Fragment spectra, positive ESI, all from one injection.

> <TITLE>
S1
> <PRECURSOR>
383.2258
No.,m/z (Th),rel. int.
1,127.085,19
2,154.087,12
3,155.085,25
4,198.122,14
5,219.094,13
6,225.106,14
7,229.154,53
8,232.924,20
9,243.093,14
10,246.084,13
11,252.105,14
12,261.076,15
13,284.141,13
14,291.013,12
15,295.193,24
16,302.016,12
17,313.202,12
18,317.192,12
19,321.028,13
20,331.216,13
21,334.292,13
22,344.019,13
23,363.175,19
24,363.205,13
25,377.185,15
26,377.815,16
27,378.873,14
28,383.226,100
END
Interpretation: Ion formula probably C18H31N4O5+. A better scan would help confirm this. It comes off at 158 s.

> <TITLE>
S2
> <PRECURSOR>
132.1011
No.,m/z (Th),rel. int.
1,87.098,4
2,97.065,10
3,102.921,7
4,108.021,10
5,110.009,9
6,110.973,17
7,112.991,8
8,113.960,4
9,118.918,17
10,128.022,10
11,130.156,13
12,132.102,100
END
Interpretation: Ion formula probably C6H14NO2+. A better scan would help confirm this. It comes off at 25 s.

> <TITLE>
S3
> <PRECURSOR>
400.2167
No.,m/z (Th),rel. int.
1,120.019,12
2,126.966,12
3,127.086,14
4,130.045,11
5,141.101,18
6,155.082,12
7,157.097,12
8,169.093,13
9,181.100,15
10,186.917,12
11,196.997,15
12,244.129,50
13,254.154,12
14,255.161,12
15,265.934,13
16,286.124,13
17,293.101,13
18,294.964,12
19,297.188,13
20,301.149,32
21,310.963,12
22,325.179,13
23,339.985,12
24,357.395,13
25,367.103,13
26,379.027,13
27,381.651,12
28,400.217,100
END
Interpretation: Losses from the precursor: C2H5NO2 to 325.179, C6H10O4 to 254.154. It comes off at 42 s.

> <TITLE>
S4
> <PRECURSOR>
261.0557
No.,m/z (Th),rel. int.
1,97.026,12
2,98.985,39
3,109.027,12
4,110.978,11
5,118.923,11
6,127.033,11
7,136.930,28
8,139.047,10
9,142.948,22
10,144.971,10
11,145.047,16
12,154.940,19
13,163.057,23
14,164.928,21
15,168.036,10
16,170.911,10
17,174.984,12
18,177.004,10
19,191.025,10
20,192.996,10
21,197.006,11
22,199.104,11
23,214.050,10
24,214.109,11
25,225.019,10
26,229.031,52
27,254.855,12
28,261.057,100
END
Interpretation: No annotation. It comes off at 19 s.

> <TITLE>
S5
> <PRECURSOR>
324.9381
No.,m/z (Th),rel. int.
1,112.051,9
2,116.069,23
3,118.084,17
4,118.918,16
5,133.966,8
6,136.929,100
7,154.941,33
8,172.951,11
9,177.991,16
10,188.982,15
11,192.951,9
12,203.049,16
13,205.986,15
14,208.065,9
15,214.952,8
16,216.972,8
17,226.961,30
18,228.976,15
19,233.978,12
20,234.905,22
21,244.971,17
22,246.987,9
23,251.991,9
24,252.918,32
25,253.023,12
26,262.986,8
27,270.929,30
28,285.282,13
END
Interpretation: Losses from the precursor: HPO3 to 244.971, H3PO4 to 226.961. Fragments with one fitting formula: 118.084 C5H12NO2+, 116.069 C5H10NO2+. It comes off at 20 s.

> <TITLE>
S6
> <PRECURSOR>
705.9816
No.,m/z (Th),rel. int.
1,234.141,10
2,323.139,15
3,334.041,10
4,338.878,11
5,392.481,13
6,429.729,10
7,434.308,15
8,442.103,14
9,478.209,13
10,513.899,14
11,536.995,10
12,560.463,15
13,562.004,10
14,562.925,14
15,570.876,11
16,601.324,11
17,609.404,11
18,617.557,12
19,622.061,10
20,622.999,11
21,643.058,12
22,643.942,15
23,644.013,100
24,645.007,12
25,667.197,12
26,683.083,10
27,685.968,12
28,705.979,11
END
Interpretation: Tentative formulas, best first: C19H22FKNO20S2+ (score 0.99, explains 59%). The first would be C19H22FNO20S2 as [M+K]+. Under C19H22FKNO20S2+: assigned ions: 685.968 C19H21KNO20S2+, 643.942 C17H16FKNO18S2+, 442.103 C15H21FNO13+, 338.878 C4FO13S2+. Losses from the precursor: HF to 685.968. It comes off at 330 s.

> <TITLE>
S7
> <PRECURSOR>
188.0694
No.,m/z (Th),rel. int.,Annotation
1,100.936,12,
2,100.987,10,
3,111.039,10,
4,115.054,38,C9H7+
5,115.966,11,
6,116.060,13,
7,116.953,11,
8,117.066,14,
9,118.064,37,C8H8N+
10,118.971,10,
11,119.067,37,
12,127.053,12,C10H7+
13,128.983,12,
14,134.096,11,
15,140.049,10,C10H6N+
16,141.957,11,
17,142.064,24,C10H8N+
18,143.073,62,
19,144.079,56,C10H10N+
20,146.059,100,C9H8NO+
21,146.953,11,
22,147.061,12,
23,149.119,16,
24,163.936,12,
25,170.059,25,C11H8NO+
26,172.971,10,
27,174.945,12,
28,188.068,75,precursor
END
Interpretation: Ion formula probably C11H10NO2+. Confidence 0.86. It comes off at 68 s.

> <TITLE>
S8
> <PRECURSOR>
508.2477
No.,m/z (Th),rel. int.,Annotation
1,110.070,36,C5H8N3+
2,136.090,4,
3,143.089,5,
4,156.075,5,
5,158.924,4,
6,188.991,4,
7,195.025,6,
8,209.104,13,
9,213.117,4,
10,226.964,5,
11,227.110,13,
12,228.106,4,
13,238.156,4,
14,266.123,4,
15,302.041,4,
16,305.023,5,
17,319.134,5,
18,343.127,4,
19,362.174,4,
20,389.879,4,
21,426.158,6,
22,435.192,6,
23,447.210,6,
24,449.862,5,
25,455.098,5,
26,457.909,4,
27,492.189,5,
28,508.250,100,precursor
END
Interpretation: C22H34N7O7+; most likely C22H33N7O7 as [M+H]+. No structure assigned. A better scan would help confirm this. Confidence 0.78. It comes off at 154 s.

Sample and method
Organism or sample type: Streptococcus sp. C150
MS platform: maXis
Material: biofilm extract
Project: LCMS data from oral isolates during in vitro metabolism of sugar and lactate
Keywords: oral bacteria
